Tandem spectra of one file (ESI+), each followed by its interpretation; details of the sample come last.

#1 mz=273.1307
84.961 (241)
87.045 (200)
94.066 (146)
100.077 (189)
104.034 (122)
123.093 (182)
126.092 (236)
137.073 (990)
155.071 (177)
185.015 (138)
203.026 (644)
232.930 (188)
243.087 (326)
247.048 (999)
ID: By mass alone: 123.093 C7H11N2+, 94.066 C6H8N+, 87.045 C4H7O2+. Elutes at 86 s.

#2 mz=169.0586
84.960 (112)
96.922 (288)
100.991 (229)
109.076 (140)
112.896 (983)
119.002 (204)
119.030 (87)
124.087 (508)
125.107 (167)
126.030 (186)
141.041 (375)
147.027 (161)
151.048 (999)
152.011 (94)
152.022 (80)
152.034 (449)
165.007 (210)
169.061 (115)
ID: [M+Na]+ of C5H10N2O3, probably Glutamine, NC(=O)CCC(N)C(=O)O. Elutes at 20 s.

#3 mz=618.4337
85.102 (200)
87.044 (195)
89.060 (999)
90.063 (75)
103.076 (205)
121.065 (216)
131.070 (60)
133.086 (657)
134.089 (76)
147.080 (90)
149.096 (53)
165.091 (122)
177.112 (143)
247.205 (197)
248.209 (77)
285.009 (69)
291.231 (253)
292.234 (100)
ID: Tentative composition C33H61O10+. The selected precursor is its M+1 isotope peak. Elutes at 398 s.

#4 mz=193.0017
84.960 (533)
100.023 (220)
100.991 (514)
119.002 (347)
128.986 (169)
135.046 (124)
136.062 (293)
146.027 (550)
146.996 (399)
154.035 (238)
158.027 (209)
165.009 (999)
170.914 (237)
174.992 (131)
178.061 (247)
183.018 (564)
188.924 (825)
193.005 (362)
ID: Precursor loses H2O to 174.992, CH2O2 to 146.996, CH2O2 + H2O to 128.986, C2H2O3 to 119.002. Elutes at 23 s.

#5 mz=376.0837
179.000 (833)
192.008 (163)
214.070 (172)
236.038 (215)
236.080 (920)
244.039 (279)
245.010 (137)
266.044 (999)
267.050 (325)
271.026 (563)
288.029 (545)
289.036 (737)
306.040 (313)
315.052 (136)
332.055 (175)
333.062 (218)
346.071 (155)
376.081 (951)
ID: Ranked ion formulas (unconfirmed): C13H18N3O8S+, score 0.10. Elutes at 142 s.

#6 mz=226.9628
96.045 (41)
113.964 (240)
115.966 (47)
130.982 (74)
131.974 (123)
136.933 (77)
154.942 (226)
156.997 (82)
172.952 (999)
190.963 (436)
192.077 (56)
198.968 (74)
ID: Reads as inorganic or metal-containing ion. Elutes at 24 s.

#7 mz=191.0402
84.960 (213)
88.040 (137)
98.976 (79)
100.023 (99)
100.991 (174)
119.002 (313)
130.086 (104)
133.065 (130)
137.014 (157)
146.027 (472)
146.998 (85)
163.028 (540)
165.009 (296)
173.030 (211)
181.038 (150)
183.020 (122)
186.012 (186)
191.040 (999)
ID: Likely calcium adduct ion: CaC6H15O2S+. Elutes at 21 s.

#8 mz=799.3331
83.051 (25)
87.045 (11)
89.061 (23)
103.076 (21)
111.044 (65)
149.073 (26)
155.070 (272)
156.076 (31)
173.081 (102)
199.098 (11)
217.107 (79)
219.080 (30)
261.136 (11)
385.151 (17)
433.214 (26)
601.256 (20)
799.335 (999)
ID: Tentative composition C36H56NaO18+. Another ion of the same compound would help confirm this. Elutes at 332 s.
Annotated peaks: m/z 83.051 C5H7O+ | m/z 87.045 C4H7O2+ | m/z 89.061 C4H9O2+ | m/z 103.076 C5H11O2+ | m/z 111.044 C6H7O2+ | m/z 199.098 C10H15O4+ | m/z 261.136 C12H21O6+ | m/z 799.335 precursor

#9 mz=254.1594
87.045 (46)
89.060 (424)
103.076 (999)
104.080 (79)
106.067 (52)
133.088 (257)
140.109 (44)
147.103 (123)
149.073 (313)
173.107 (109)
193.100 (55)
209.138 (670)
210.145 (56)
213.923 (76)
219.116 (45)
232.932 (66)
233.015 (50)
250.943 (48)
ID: [M+NH4]+ of C10H20O6; a weak lead is 2-[2-[2-(2-methoxyethoxy)ethoxy]ethoxy]ethyl formate, COCCOCCOCCOCCOC=O or something close to it. Class: Carboxylic acids and derivatives. Elutes at 122 s.
Possible structures for C10H20O6 [M+NH4]+ (probability): 2-[2-[2-(2-methoxyethoxy)ethoxy]ethoxy]ethyl formate, COCCOCCOCCOCCOC=O 0.35 | something else 0.65
Annotated peaks: m/z 87.045 C4H7O2+ loss of C6H17NO4 | m/z 89.060 C4H9O2+ loss of C6H15NO4 | m/z 103.076 C5H11O2+ loss of C5H13NO4 | m/z 147.103 C7H15O3+ loss of C3H9NO3 | m/z 209.138 C9H21O5+ loss of CH3NO

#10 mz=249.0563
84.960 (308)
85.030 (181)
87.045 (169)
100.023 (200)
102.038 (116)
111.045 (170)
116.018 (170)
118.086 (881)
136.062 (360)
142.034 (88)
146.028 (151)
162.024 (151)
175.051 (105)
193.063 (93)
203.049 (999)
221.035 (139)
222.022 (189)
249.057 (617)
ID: Ranked ion formulas (unconfirmed): C8H13N2O5S+, score 0.18. By mass alone: 118.086 C5H12NO2+, 87.045 C4H7O2+, 85.030 C4H5O2+. Elutes at 28 s.

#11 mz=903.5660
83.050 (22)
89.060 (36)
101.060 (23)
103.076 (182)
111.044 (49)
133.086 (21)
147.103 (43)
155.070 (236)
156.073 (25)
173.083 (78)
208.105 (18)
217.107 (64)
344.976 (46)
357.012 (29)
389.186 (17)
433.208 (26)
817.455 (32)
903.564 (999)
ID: [M+Na]+ of C45H84O16; a weak lead is CCCCCCCCCc1ccc(OCCOCCOCCOCCOCCOCCOCCOCCOCCOCCOCCOCCOCCOCCOCCO)cc1 or something close to it. Another ion of the same compound would help confirm this. Elutes at 393 s.
Annotated peaks: m/z 83.050 C5H7O+ | m/z 89.060 C4H9O2+ | m/z 101.060 C5H9O2+ | m/z 103.076 C5H11O2+ | m/z 111.044 C6H7O2+ | m/z 147.103 C7H15O3+ | m/z 817.455 C39H70NaO16+ loss of C6H14 | m/z 903.564 precursor

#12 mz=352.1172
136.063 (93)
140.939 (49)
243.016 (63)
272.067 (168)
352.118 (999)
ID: Tentative composition C16H19KN5O2+. Another ion of the same compound would help confirm this. Elutes at 52 s.
Annotated peaks: m/z 136.063 C5H6N5+ | m/z 352.118 precursor

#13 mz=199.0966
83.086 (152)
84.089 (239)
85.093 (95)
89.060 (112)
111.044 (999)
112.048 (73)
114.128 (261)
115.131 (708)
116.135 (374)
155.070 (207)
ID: Tentative composition C10H15O4+. Elutes at 153 s.

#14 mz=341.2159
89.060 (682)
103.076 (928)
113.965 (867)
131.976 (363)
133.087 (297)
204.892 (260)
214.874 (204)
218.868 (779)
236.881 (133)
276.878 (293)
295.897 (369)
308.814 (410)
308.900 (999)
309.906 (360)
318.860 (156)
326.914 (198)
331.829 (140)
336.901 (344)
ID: The ion is C15H33O8+. A better scan would help confirm this. Some main peaks are unassigned, so the spectrum may be mixed. Elutes at 656 s.

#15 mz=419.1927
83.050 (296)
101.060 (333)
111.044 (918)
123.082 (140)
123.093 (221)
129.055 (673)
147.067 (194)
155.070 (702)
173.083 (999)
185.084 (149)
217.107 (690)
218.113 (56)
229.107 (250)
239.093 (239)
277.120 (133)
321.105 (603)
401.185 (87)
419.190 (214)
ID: Likely formula C19H30O10 ([M+H]+, ion C19H31O10+). Elutes at 182 s.
Annotated peaks: m/z 83.050 C5H7O+ | m/z 101.060 C5H9O2+ | m/z 111.044 C6H7O2+ | m/z 123.082 C8H11O+ | m/z 129.055 C6H9O3+ | m/z 147.067 C6H11O4+ | m/z 217.107 C10H17O5+ | m/z 229.107 C11H17O5+ loss of C8H14O5 | m/z 239.093 C12H15O5+ loss of C7H16O5 | m/z 401.185 C19H29O9+ loss of H2O | m/z 419.190 precursor

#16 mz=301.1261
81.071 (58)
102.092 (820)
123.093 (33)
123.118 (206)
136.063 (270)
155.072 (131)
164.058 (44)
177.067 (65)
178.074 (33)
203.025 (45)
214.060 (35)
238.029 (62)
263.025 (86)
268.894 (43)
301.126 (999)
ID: Tentative composition C13H18N4NaO3+. Another ion of the same compound would help confirm this. Elutes at 43 s.
Annotated peaks: m/z 81.071 C6H9+ | m/z 102.092 C5H12NO+ loss of C8H6N3NaO2 | m/z 123.093 C7H11N2+ loss of C6H7N2NaO3 | m/z 123.118 C9H15+ loss of C4H3N4NaO3 | m/z 301.126 precursor

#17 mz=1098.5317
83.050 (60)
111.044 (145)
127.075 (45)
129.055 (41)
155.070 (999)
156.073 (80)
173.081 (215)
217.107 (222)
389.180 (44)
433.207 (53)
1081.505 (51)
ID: Likely formula C50H80O25 ([M+NH4]+, ion C50H84NO25+). Elutes at 363 s.
Annotated peaks: m/z 83.050 C5H7O+ | m/z 111.044 C6H7O2+ | m/z 127.075 C7H11O2+ | m/z 129.055 C6H9O3+ | m/z 173.081 C8H13O4+ | m/z 217.107 C10H17O5+ | m/z 1081.505 C50H81O25+ loss of NH3

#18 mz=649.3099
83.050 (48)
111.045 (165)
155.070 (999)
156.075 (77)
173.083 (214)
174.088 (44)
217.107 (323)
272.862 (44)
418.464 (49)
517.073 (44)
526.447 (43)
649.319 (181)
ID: Tentative composition C30H49O15+. Elutes at 691 s.
Possible structures for C30H48O15 [M+H]+ (probability): O=C1CCCCC(=O)OCCOCCOC(=O)CCCCC(=O)OCCOCCOC(=O)CCCCC(=O)OCCOCCO1 (in silico) 0.22 | something else 0.78
Annotated peaks: m/z 83.050 C5H7O+ | m/z 111.045 C6H7O2+ | m/z 173.083 C8H13O4+ | m/z 217.107 C10H17O5+

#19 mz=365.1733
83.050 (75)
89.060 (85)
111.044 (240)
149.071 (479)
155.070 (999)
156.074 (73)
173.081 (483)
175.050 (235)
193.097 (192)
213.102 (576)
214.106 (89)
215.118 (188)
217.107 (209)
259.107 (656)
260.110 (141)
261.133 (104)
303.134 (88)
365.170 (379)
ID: Likely formula C18H24N2O6 ([M+H]+, ion C18H25N2O6+). Elutes at 155 s.
Annotated peaks: m/z 83.050 C5H7O+ | m/z 89.060 C4H9O2+ | m/z 111.044 C6H7O2+ | m/z 149.071 C8H9N2O+ | m/z 173.081 C8H13O4+ loss of C10H12N2O2 | m/z 175.050 C9H7N2O2+ loss of C9H18O4 | m/z 193.097 C10H13N2O2+ loss of C8H12O4 | m/z 213.102 C13H13N2O+ loss of C5H12O5 | m/z 215.118 C13H15N2O+ loss of C5H10O5 | m/z 217.107 C10H17O5+ loss of C8H8N2O | m/z 259.107 C14H15N2O3+ loss of C4H10O3 | m/z 261.133 C12H21O6+ loss of C6H4N2 | m/z 303.134 C16H19N2O4+ loss of C2H6O2 | m/z 365.170 precursor

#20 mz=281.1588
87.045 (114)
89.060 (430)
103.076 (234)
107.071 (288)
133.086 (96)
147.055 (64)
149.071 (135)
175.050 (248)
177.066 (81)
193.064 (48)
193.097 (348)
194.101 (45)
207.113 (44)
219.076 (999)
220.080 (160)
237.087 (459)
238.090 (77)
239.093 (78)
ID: The ion is C12H25O7+. A better scan would help confirm this. Some main peaks are unassigned, so the spectrum may be mixed. Elutes at 139 s.

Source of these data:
Source: Homo sapiens
Acquired on: Q Exactive
Study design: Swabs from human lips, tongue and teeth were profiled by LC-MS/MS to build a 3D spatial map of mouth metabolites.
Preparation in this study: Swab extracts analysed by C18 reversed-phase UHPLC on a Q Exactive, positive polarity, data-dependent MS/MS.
Method: C18 RP-UHPLC, Q Exactive, positive mode
Material: mouth swab
Project: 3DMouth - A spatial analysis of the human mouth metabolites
